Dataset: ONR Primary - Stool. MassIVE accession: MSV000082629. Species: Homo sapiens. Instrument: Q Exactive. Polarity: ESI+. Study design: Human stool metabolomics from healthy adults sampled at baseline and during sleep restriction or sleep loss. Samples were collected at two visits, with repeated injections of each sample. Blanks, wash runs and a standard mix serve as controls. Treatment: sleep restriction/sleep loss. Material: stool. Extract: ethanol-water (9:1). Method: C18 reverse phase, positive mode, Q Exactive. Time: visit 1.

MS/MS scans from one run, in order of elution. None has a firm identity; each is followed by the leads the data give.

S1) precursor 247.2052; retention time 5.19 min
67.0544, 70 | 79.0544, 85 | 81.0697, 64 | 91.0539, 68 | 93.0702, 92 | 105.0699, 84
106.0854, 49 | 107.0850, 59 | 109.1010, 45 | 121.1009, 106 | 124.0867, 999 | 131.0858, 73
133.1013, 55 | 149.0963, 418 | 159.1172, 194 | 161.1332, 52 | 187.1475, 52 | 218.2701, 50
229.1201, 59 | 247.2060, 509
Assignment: Best ion formula, uncertain: C17H27O+.

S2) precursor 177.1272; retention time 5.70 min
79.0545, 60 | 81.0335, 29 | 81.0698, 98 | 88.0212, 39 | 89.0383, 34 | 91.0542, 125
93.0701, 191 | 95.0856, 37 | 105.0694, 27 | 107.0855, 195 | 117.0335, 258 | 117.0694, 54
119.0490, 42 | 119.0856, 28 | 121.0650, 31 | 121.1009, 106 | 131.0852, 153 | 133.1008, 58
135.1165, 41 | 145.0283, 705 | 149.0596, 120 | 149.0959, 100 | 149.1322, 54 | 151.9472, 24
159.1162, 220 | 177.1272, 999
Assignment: Composition C12H17O+; not identified further. Estimated probability 1.00.
Peak formulas, by exact mass: 79.0545: C6H7+ loss of C6H10O | 81.0335: C5H5O+ loss of C7H12 | 81.0698: C6H9+ loss of C6H8O | 89.0383: C7H5+ loss of C5H12O | 91.0542: C7H7+ loss of C5H10O | 93.0701: C7H9+ loss of C5H8O | 95.0856: C7H11+ loss of C5H6O | 107.0855: C8H11+ loss of C4H6O | 117.0694: C9H9+ loss of C3H8O | 119.0490: C8H7O+ loss of C4H10 | 121.0650: C8H9O+ loss of C4H8 | 121.1009: C9H13+ loss of C3H4O | 131.0852: C10H11+ loss of C2H6O | 133.1008: C10H13+ loss of C2H4O | 135.1165: C10H15+ loss of C2H2O | 149.0959: C10H13O+ loss of C2H4 | 149.1322: C11H17+ loss of CO | 159.1162: C12H15+ loss of H2O | 177.1272: C12H17O+ precursor

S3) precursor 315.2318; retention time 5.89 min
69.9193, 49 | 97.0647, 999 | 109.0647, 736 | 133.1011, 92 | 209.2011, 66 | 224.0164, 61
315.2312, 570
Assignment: [M+H]+ of C21H30O2; best candidate, uncertain: progesterone, CC(=O)C1CCC2C3CCC4=CC(=O)CCC4(C)C3CCC12C. Likely class: Steroids and steroid derivatives. Estimated probability 0.53.
Peak formulas, by exact mass: 97.0647: C6H9O+ | 109.0647: C7H9O+ | 133.1011: C10H13+ | 315.2312: C21H31O2+ precursor
Candidates for C21H30O2 [M+H]+, with the chance of each: progesterone, CC(=O)C1CCC2C3CCC4=CC(=O)CCC4(C)C3CCC12C 0.53 | CC(=O)C1CCC2C1CCC1(C)C2CCC2=CC(=O)CCC21C 0.16 | CC(=O)C1CCC2C3CCC4=CC(=O)CCC4C3(C)CCC12C 0.06 | CC(=O)C1CCC2C3CCC4=CCC(=O)CC4(C)C3CCC12C 0.04 | other 0.21

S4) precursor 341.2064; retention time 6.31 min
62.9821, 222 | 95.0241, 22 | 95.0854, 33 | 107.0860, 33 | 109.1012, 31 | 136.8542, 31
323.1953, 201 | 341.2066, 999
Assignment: Best ion formula, uncertain: C17H29N2O5+. The call may need more than this one scan. Estimated probability 0.60.
Peak formulas, by exact mass: 95.0241: C4H3N2O+ | 95.0854: C7H11+ | 107.0860: C8H11+ | 109.1012: C8H13+ | 323.1953: C17H27N2O4+ loss of H2O | 341.2066: C17H29N2O5+ precursor

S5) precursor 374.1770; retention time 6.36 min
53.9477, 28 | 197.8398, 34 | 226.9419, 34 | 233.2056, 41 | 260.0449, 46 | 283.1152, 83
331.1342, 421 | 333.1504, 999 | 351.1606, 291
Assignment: Reads as metal adduct ion. Estimated probability 0.58.

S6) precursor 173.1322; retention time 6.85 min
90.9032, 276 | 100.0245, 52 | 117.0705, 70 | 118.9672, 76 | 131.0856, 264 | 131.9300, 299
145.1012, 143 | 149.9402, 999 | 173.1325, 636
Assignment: Best ion formula, uncertain: C13H17+. The call may need more than this one scan. Much of the strong signal is not assigned to this ion.

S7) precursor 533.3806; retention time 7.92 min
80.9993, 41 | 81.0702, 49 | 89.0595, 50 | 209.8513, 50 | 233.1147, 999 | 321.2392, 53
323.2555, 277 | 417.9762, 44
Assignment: Best ion formula, uncertain: C30H54NaO6+. Estimated probability 0.53.
Peak formulas, by exact mass: 81.0702: C6H9+ | 233.1147: C12H18NaO3+ | 321.2392: C18H34NaO3+ | 323.2555: C18H36NaO3+

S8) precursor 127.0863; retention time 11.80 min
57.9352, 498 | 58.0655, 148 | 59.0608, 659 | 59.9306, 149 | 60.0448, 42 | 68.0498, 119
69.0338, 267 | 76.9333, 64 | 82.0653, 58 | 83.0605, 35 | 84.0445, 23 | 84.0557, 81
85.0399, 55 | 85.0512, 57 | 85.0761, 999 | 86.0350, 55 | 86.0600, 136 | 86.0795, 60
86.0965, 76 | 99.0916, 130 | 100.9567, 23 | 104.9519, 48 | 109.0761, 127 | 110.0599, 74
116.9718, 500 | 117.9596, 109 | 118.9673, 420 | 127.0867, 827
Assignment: C6H11N2O+; most likely C6H10N2O as [M+H]+. No structure assigned. Estimated probability 0.89.
Peak formulas, by exact mass: 58.0655: C3H8N+ loss of C3H3NO | 59.0608: C2H7N2+ loss of C4H4O | 60.0448: C2H6NO+ loss of C4H5N | 68.0498: C4H6N+ loss of C2H5NO | 69.0338: C4H5O+ loss of C2H6N2 | 82.0653: C5H8N+ loss of CH3NO | 85.0399: C3H5N2O+ loss of C3H6 | 85.0761: C4H9N2+ loss of C2H2O | 86.0600: C4H8NO+ loss of C2H3N | 99.0916: C5H11N2+ loss of CO | 109.0761: C6H9N2+ loss of H2O | 110.0599: C6H8NO+ loss of NH3 | 127.0867: C6H11N2O+ precursor
Candidates for C6H10N2O [M+H]+, with the chance of each: 2,4-dimethyl-4,5-dihydro-1H-pyrimidin-6-one, CC1=NC(C)CC(=O)N1 0.45 | 2-methyl-1,4,5,6-tetrahydro-1,3-diazepin-7-one, CC1=NCCCC(=O)N1 0.06 | other 0.49
